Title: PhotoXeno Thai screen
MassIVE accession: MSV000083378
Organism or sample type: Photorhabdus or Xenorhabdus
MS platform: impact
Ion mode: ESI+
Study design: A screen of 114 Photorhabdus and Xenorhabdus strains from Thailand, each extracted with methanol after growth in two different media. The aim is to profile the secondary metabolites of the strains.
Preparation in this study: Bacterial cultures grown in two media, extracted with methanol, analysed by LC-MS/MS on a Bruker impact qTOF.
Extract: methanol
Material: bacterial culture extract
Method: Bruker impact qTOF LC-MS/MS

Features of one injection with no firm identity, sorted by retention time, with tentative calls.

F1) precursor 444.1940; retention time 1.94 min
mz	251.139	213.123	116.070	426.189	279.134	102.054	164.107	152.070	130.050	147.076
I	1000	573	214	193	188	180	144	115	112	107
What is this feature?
By mass alone: 116.070 C5H10NO2+, 102.054 C4H8NO2+. Candidate ion formulas, none certain: C19H30N3O9+, score 0.12. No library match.

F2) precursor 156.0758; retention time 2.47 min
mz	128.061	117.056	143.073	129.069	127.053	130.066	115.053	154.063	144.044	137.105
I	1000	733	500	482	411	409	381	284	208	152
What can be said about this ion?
No formula scored well. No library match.

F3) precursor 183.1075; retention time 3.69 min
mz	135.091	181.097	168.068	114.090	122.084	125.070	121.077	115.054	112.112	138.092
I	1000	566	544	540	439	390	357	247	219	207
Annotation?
By mass alone: 112.112 C7H14N+. No formula scored well. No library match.
